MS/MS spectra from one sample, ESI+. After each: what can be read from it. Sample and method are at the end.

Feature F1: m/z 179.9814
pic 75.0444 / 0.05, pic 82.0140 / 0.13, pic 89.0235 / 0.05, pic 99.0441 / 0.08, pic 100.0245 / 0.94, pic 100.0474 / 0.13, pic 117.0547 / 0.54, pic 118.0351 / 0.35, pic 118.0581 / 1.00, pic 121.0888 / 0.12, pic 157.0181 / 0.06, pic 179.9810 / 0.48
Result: Losses from the precursor: SO3 to 100.0245. Elutes at 51 s.

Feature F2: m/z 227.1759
pic 90.9768 / 0.18, pic 100.1122 / 1.00 (C6H14N+), pic 114.0915 / 0.12 (C6H12NO+), pic 209.1652 / 0.31 (C12H21N2O+ loss of H2O), pic 227.1757 / 0.54 (precursor)
Result: Likely formula C12H22N2O2 ([M+H]+, ion C12H23N2O2+). (p = 0.84). Elutes at 160 s.
Candidates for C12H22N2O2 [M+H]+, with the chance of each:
0.55 1,8-diazacyclotetradecane-2,7-dione, O=C1CCCCC(=O)NCCCCCCN1
0.45 something else

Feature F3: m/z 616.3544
pic 85.0287 / 0.12 (C4H5O2+), pic 85.1012 / 0.06 (C6H13+), pic 95.0854 / 0.11 (C7H11+), pic 109.1012 / 0.08 (C8H13+), pic 140.0691 / 0.10, pic 145.0497 / 0.08 (C6H9O4+), pic 183.1749 / 0.24 (C12H23O+), pic 191.1661 / 0.05, pic 257.2112 / 1.00 (C15H29O3+), pic 260.2656 / 0.05, pic 275.0823 / 0.05, pic 275.2215 / 0.35 (C15H31O4+), pic 425.6591 / 0.05, pic 509.9181 / 0.06
Result: Tentative composition C27H54NO14+. (p = 0.79). Elutes at 522 s.
Candidates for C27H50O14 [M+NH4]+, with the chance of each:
0.25 CCCCCCCCCCCC(=O)OC(CO)COC1OC(COC2OC(CO)C(O)C(O)C2O)C(O)C(O)C1O
0.75 something else

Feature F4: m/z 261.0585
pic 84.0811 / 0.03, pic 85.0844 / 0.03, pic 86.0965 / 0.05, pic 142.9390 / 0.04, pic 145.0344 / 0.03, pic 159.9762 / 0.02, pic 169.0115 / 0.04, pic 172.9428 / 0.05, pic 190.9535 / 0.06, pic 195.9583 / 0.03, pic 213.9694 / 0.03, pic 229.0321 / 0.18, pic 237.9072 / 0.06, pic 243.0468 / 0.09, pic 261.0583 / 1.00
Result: Losses from the precursor: H2O to 243.0468, CH4O to 229.0321. Elutes at 56 s.

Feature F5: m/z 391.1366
pic 118.0863 / 0.34, pic 149.0235 / 0.75 (C8H5O3+), pic 167.0339 / 0.07 (C8H7O4+), pic 391.1364 / 1.00 (precursor)
Result: Tentative composition C18H24NaO8+. (p = 0.74). Elutes at 520 s.

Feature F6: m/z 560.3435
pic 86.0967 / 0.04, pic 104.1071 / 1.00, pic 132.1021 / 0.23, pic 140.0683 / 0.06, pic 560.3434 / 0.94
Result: Low-mass fragments fit 132.1021 C6H14NO2+, 104.1071 C5H14NO+. Often a marker: 104.1071 (choline); isomers are possible. Elutes at 489 s.

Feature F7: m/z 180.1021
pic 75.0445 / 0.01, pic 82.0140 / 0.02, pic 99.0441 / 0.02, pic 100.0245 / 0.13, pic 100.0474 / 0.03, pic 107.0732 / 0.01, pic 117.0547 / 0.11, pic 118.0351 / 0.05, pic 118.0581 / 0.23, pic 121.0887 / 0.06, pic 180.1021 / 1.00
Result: Tentative composition C10H14NO2+. Elutes at 48 s.

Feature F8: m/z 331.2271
pic 79.0546 / 0.33 (C6H7+), pic 81.0703 / 0.27 (C6H9+), pic 91.0544 / 0.40 (C7H7+), pic 93.0702 / 0.27 (C7H9+), pic 95.0857 / 0.26 (C7H11+), pic 98.9843 / 1.00, pic 105.0701 / 0.62 (C8H9+), pic 107.0856 / 0.18 (C8H11+), pic 117.0698 / 0.14 (C9H9+), pic 119.0858 / 0.31 (C9H11+), pic 121.1013 / 0.15 (C9H13+), pic 131.0858 / 0.23 (C10H11+), pic 133.1014 / 0.26 (C10H13+), pic 145.1012 / 0.24 (C11H13+), pic 147.1170 / 0.14 (C11H15+), pic 155.0712 / 0.11 (C8H11O3+), pic 159.1171 / 0.17 (C12H15+), pic 173.1326 / 0.15 (C13H17+), pic 175.1489 / 0.11 (C13H19+), pic 176.9890 / 0.11, pic 215.1800 / 0.17 (C16H23+), pic 331.2278 / 0.51 (precursor)
Result: Composition C21H31O3+; not identified further. (p = 1.00). Elutes at 559 s.

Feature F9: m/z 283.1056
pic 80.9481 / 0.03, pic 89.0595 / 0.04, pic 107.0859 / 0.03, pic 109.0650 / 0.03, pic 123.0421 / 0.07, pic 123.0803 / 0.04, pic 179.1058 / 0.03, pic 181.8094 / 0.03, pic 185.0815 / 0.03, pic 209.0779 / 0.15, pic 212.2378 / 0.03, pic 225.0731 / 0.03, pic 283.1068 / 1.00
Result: Composition C14H16N2NaO3+; not identified further. Another ion of the same compound would help confirm this. Elutes at 364 s.

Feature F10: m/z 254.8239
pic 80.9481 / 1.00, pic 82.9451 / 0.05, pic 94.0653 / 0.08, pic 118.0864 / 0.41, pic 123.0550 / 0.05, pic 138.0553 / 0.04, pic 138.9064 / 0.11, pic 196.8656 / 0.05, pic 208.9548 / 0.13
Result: Reads as inorganic or metal-containing ion. (p = 0.80). Elutes at 45 s.

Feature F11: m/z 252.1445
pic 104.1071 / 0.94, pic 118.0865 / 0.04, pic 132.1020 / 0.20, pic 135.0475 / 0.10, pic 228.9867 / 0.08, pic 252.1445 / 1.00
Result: Candidate ion formulas, none certain: C10H22NO6+ 0.71. Low-mass fragments fit 132.1020 C6H14NO2+, 104.1071 C5H14NO+. Often a marker: 104.1071 (choline); isomers are possible. Elutes at 52 s.

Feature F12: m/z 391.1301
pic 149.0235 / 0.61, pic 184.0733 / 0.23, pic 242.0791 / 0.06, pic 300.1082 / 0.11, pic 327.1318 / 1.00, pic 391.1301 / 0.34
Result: Candidate ion formulas, none certain: C17H24N2NaO5S+ 0.23. Elutes at 278 s.

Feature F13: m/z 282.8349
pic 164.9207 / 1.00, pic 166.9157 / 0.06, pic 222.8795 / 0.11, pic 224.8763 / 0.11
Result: Reads as inorganic or metal-containing ion. (p = 0.80). Elutes at 44 s.

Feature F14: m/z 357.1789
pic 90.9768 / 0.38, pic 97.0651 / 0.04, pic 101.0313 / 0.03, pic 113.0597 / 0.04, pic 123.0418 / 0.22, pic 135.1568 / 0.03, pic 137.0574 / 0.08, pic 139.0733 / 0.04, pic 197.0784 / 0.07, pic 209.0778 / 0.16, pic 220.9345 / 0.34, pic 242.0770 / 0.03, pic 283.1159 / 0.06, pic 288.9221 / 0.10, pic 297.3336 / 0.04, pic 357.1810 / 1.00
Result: Low-mass fragments fit 113.0597 C6H9O2+, 97.0651 C6H9O+. Elutes at 446 s.

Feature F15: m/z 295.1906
pic 81.0700 / 0.07 (C6H9+), pic 90.9767 / 0.36, pic 109.0649 / 0.05 (C7H9O+), pic 109.1013 / 0.04 (C8H13+), pic 111.0441 / 0.15 (C6H7O2+), pic 123.0417 / 0.17, pic 123.0805 / 0.04 (C8H11O+), pic 137.0598 / 1.00 (C8H9O2+), pic 147.1169 / 0.06 (C11H15+), pic 158.9642 / 0.16, pic 161.0962 / 0.06 (C11H13O+), pic 175.1121 / 0.04 (C12H15O+), pic 179.0679 / 0.14, pic 179.1064 / 0.05 (C11H15O2+), pic 195.0991 / 0.15, pic 203.1797 / 0.09 (C15H23+ loss of C2H4O4), pic 231.1745 / 0.15 (C16H23O+ loss of CH2O2 + H2O), pic 237.1099 / 0.36, pic 249.1849 / 0.14 (C16H25O2+ loss of CH2O2), pic 277.1801 / 0.43 (C17H25O3+ loss of H2O), pic 295.1902 / 0.22 (precursor)
Result: Likely formula C17H26O4 ([M+H]+, ion C17H27O4+). (p = 0.81). Elutes at 534 s.

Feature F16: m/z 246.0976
pic 122.0603 / 0.03 (C7H8NO+), pic 124.0756 / 0.02 (C7H10NO+), pic 136.0761 / 0.04 (C8H10NO+), pic 140.0709 / 0.03 (C7H10NO2+), pic 146.0813 / 0.05 (C6H12NO3+), pic 150.0553 / 0.02 (C8H8NO2+ loss of C2H8O4), pic 152.0709 / 0.13 (C8H10NO2+ loss of C2H6O4), pic 154.0864 / 0.07 (C8H12NO2+ loss of C2H4O4), pic 164.0706 / 0.03 (C9H10NO2+ loss of CH6O4), pic 168.0658 / 0.03 (C8H10NO3+ loss of C2H6O3), pic 169.0735 / 0.02, pic 172.0604 / 0.04 (C7H10NO4+ loss of C3H6O2), pic 180.0655 / 0.02 (C9H10NO3+ loss of CH6O3), pic 182.0815 / 0.06 (C9H12NO3+ loss of CH2O2 + H2O), pic 188.0374 / 0.02, pic 196.0605 / 0.02 (C9H10NO4+ loss of CH6O2), pic 198.0763 / 0.05 (C9H12NO4+ loss of CH4O2), pic 200.0920 / 0.27 (C9H14NO4+ loss of CH2O2), pic 210.0765 / 0.10 (C10H12NO4+ loss of 2 H2O), pic 228.0870 / 0.04 (C10H14NO5+ loss of H2O), pic 231.0739 / 0.02, pic 246.0976 / 1.00 (precursor)
Result: Tentatively Mycosporine glycine, COC1=C(NCC(=O)O)CC(O)(CO)CC1=O (C10H15NO6, [M+H]+). Likely class: Carboxylic acids and derivatives. (p = 0.53). Elutes at 54 s.
Candidates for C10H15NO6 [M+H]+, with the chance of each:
0.53 Mycosporine glycine, COC1=C(NCC(=O)O)CC(O)(CO)CC1=O
0.47 something else

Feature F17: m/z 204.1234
pic 85.0287 / 1.00 (C4H5O2+), pic 100.0246 / 0.04, pic 101.0252 / 0.14, pic 145.0496 / 0.18 (C6H9O4+ loss of C3H9N), pic 180.9821 / 0.15, pic 198.9929 / 0.15, pic 204.1232 / 0.50 (precursor)
Result: Composition C9H18NO4+; not identified further. A better scan would help confirm this. (p = 0.98). Elutes at 55 s.
Candidates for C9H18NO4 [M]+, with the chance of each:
0.05 [(2R)-4-acetyloxy-2-hydroxy-4-oxobutyl]-trimethylazanium, CC(=O)OC(=O)CC(O)C[N+](C)(C)C
0.05 C[N+](C)(C)CC(O)CC(=O)OCC=O (in silico)
0.90 something else

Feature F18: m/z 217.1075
pic 80.9480 / 0.26, pic 83.0495 / 0.16 (C5H7O+), pic 89.0599 / 0.11 (C4H9O2+), pic 90.9768 / 0.08, pic 101.0598 / 0.16 (C5H9O2+), pic 111.0441 / 0.57 (C6H7O2+), pic 129.0547 / 0.24 (C6H9O3+ loss of C4H8O2), pic 155.0704 / 0.93 (C8H11O3+ loss of C2H6O2), pic 173.0810 / 0.99 (C8H13O4+ loss of C2H4O), pic 199.0967 / 0.12 (C10H15O4+ loss of H2O), pic 217.1066 / 1.00 (precursor)
Result: Tentatively Lactone G (AA-DEG), O=C1CCCCC(=O)OCCOCCO1 (C10H16O5, [M+H]+). (p = 0.62). Elutes at 277 s.
Candidates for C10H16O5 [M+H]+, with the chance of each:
0.62 Lactone G (AA-DEG), O=C1CCCCC(=O)OCCOCCO1
0.38 something else

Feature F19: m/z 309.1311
pic 90.9767 / 0.02, pic 121.0623 / 0.04 (C6H10NaO+), pic 123.0417 / 0.09, pic 123.0808 / 0.05 (C8H11O+), pic 125.0209 / 0.03 (C4H6NaO3+), pic 137.0575 / 0.04 (C6H10NaO2+), pic 155.8438 / 0.02, pic 163.0733 / 0.02 (C8H12NaO2+), pic 169.0478 / 0.03 (C6H10NaO4+), pic 172.9581 / 0.02, pic 179.0682 / 0.13 (C8H12NaO3+), pic 181.0837 / 0.02 (C8H14NaO3+), pic 193.0841 / 0.06 (C9H14NaO3+), pic 195.0996 / 0.03 (C9H16NaO3+), pic 207.0993 / 0.03 (C10H16NaO3+), pic 221.1162 / 0.02, pic 223.0949 / 0.03 (C10H16NaO4+ loss of C4H6O2), pic 237.1097 / 0.04 (C11H18NaO4+ loss of C3H4O2), pic 251.0902 / 0.05 (C11H16NaO5+ loss of C3H6O), pic 251.1250 / 0.15 (C12H20NaO4+ loss of C2H2O2), pic 291.1564 / 0.02, pic 309.1308 / 1.00 (precursor)
Result: Likely formula C14H22O6 ([M+Na]+, ion C14H22NaO6+). (p = 0.78). Elutes at 519 s.

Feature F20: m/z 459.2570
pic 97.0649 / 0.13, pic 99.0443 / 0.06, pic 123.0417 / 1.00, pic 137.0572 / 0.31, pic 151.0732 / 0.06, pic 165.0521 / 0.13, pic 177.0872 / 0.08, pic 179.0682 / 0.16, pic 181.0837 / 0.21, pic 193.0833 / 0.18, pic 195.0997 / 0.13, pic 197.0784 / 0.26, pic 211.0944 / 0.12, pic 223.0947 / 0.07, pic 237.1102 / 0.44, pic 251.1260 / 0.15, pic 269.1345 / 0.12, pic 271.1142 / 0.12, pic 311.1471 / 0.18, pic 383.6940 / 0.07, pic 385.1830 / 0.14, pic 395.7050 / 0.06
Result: Candidate ion formulas, none certain: C21H40NaO9+ 0.24. Low-mass fragments fit 99.0443 C5H7O2+, 97.0649 C6H9O+. Elutes at 557 s.

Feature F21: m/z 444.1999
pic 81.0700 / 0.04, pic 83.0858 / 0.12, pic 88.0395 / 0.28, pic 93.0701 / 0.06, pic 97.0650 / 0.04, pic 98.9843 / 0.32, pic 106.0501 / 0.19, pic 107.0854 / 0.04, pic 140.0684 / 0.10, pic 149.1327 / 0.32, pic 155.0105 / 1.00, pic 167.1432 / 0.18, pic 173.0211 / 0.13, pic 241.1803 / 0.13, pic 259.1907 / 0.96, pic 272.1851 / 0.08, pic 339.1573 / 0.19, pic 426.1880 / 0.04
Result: Candidate ion formulas, none certain: C17H35NO10P+ 0.71; C22H31NNaO7+ 0.23. Under C17H35NO10P+: peaks explained: 426.1880 C17H33NO9P+, 339.1573 C14H28O7P+, 272.1851 C14H26NO4+, 259.1907 C14H27O4+, 241.1803 C14H25O3+, 173.0211 C3H10O6P+, 167.1432 C11H19O+, 155.0105 C3H8O5P+, 149.1327 C11H17+, 107.0854 C8H11+, 106.0501 C3H8NO3+, 98.9843 H4O4P+, 97.0650 C6H9O+, 93.0701 C7H9+, 88.0395 C3H6NO2+, 83.0858 C6H11+, 81.0700 C6H9+. Elutes at 315 s.

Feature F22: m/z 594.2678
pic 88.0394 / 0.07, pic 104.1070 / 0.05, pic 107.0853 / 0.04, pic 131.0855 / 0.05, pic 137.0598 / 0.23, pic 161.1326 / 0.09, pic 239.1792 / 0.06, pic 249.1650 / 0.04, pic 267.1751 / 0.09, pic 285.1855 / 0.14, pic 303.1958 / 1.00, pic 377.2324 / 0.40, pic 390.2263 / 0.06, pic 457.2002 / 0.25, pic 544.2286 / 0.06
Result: Candidate ion formulas, none certain: C26H45NO12P+ 0.71; C31H41NNaO9+ 0.15. Under C26H45NO12P+: peaks explained: 457.2002 C22H34O8P+, 390.2263 C15H37NO8P+, 377.2324 C22H33O5+, 303.1958 C19H27O3+, 285.1855 C19H25O2+, 267.1751 C19H23O+, 249.1650 C19H21+, 239.1792 C18H23+, 161.1326 C12H17+, 137.0598 C8H9O2+, 131.0855 C10H11+, 107.0853 C8H11+, 104.1070 C5H14NO+, 88.0394 C3H6NO2+. Elutes at 492 s.

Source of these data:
Species named by the depositors: Coral
Mass spectrometer: Q Exactive
Material: whole coral
Dataset: Coral Organelles
MassIVE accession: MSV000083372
